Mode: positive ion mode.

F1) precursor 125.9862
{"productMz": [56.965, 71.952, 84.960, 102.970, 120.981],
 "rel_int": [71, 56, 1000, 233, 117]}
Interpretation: Probably not a sample metabolite as such: calcium adduct ion, CaC3H4NO2+. tR 270 s.

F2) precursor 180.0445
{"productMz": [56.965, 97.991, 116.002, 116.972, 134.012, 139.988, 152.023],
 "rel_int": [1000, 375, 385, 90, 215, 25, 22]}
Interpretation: Probably not a sample metabolite as such: calcium adduct ion, CaC6H10N3O+. tR 263 s.

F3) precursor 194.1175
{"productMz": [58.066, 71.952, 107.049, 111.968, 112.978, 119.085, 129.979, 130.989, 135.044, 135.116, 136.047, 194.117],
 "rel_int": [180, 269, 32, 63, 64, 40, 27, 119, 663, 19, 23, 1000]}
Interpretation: Likely formula C11H16NO2 ([M]+, ion C11H16NO2+). tR 248 s.
Assigned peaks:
m/z 58.066 C3H8N+
m/z 107.049 C7H7O+ loss of C4H9NO
m/z 119.085 C9H11+ loss of C2H5NO2
m/z 135.044 C8H7O2+ loss of C3H9N
m/z 194.117 precursor
Chance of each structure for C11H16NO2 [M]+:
(4-carboxyphenyl)methyl-trimethylazanium, C[N+](C)(C)Cc1ccc(C(=O)O)cc1 (0.48)
(3-carboxyphenyl)methyl-trimethylazanium, C[N+](C)(C)Cc1cccc(C(=O)O)c1 (0.03)
not listed (0.49)

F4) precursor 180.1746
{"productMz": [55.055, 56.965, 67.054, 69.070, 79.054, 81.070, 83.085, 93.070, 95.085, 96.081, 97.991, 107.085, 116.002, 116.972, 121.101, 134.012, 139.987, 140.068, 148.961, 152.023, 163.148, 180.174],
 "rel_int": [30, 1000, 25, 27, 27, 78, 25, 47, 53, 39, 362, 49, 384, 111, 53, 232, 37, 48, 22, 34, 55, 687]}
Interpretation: Ion formula C12H22N+; adduct and structure open. Possibly formed in the source. Much of the strong signal is not assigned to this ion. tR 259 s.

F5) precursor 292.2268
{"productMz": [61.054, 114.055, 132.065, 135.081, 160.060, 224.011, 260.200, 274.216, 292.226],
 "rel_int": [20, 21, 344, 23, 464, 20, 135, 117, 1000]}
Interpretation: Ion formula C18H30NO2+; adduct and structure open. This scan alone may not settle the call. tR 269 s.

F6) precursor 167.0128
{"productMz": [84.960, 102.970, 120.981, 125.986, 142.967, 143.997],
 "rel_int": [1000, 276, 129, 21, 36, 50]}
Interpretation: Reads as inorganic or metal-containing ion. tR 247 s.

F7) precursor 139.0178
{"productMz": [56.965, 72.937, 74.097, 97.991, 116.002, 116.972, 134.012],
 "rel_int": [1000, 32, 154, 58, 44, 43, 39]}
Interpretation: Reads as inorganic or metal-containing ion. tR 263 s.

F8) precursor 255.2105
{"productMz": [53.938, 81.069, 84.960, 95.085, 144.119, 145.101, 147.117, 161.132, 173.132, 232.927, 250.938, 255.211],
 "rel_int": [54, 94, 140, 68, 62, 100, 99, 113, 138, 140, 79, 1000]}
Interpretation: Best ion formula, uncertain: C19H27+. This scan alone may not settle the call. tR 273 s.
Assigned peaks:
m/z 81.069 C6H9+
m/z 95.085 C7H11+
m/z 145.101 C11H13+
m/z 147.117 C11H15+
m/z 161.132 C12H17+ loss of C7H10
m/z 173.132 C13H17+ loss of C6H10
m/z 255.211 precursor

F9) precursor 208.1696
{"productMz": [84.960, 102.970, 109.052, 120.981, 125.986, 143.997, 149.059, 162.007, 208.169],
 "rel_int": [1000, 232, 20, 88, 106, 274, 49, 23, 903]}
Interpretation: Best ion formula, uncertain: C13H22NO+. This scan alone may not settle the call. Much of the strong signal is not assigned to this ion. tR 249 s.

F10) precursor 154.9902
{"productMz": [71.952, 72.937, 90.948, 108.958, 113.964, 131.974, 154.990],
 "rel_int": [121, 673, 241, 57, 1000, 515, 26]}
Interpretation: Reads as inorganic or metal-containing ion. tR 261 s.

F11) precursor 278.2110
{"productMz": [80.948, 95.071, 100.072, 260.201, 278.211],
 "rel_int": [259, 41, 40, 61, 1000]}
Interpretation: Best ion formula, uncertain: C17H28NO2+. tR 260 s.

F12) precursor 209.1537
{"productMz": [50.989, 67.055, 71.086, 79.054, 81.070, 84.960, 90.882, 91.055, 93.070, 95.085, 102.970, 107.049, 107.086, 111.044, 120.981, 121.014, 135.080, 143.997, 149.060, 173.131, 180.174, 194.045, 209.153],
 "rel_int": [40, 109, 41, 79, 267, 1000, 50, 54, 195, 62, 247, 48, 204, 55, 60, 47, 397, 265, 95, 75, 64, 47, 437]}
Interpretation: Best ion formula, uncertain: C13H21O2+. tR 260 s.

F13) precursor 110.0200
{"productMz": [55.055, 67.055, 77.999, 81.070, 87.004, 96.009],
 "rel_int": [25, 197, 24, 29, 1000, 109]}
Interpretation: Probably not a sample metabolite as such: magnesium adduct ion, MgC2H4N3O+. This scan alone may not settle the call. tR 271 s.

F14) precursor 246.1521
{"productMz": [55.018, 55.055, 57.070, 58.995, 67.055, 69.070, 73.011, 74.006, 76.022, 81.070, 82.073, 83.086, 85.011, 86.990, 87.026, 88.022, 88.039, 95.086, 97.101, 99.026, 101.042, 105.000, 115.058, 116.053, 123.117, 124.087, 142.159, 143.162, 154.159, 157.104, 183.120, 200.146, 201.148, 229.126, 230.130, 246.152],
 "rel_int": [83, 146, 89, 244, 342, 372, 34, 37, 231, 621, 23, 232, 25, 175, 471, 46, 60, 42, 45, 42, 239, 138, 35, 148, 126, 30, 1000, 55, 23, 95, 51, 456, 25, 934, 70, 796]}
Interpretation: Likely 2-octyl-1,3-thiazolidine-4-carboxylic acid, CCCCCCCCC1NC(C(=O)O)CS1 (C12H23NO2S, [M+H]+). Class: Carboxylic acids and derivatives. tR 261 s.
Assigned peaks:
m/z 55.018 C3H3O+
m/z 55.055 C4H7+
m/z 57.070 C4H9+ (*CCCC)
m/z 58.995 C2H3S+
m/z 67.055 C5H7+
m/z 69.070 C5H9+
m/z 76.022 C2H6NS+
m/z 81.070 C6H9+
m/z 83.086 C6H11+
m/z 86.990 C3H3OS+
m/z 87.026 C4H7S+
m/z 88.022 C3H6NS+
m/z 88.039 C3H6NO2+
m/z 95.086 C7H11+
m/z 97.101 C7H13+
m/z 99.026 C5H7S+
m/z 101.042 C5H9S+
m/z 105.000 C3H5O2S+
m/z 116.053 C5H10NS+
m/z 123.117 C9H15+
m/z 142.159 C9H20N+
m/z 157.104 C9H17S+ loss of C3H7NO2
m/z 183.120 C11H19S+ loss of CH5NO2
m/z 200.146 C11H22NS+ loss of CH2O2
m/z 229.126 C12H21O2S+ loss of NH3
m/z 246.152 precursor
Chance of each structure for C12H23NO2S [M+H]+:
2-octyl-1,3-thiazolidine-4-carboxylic acid, CCCCCCCCC1NC(C(=O)O)CS1 (0.70)
not listed (0.30)

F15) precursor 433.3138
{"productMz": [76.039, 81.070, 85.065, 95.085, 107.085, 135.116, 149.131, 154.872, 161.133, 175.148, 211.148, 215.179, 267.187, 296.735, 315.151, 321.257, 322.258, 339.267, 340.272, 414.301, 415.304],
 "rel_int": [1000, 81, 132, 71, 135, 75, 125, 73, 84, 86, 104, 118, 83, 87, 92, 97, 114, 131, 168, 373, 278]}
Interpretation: Tentatively Glycoursodeoxycholic acid, CC(CCC(=O)NCC(=O)O)C1CCC2C3C(O)CC4CC(O)CCC4(C)C3CCC12C or a related isomer (C26H43NO5, [M+H-H2O]+). What was isolated is the M+1 isotope of that ion. tR 271 s.

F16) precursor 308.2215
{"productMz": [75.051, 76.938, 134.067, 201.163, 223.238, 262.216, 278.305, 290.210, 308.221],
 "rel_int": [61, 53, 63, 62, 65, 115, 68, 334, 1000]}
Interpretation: Ion formula C18H30NO3+; adduct and structure open. tR 264 s.

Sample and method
Source: Homo sapiens
MS platform: Q Exactive
Material: blood plasma
Extract: methanol-water (4:1)
Sampling clock time: 11:15
Time: Visit1
Clinical group: sleep deprivation
Method: C18 positive mode Q Exactive
Dataset: ONR Primary - Human-Plasma
Repository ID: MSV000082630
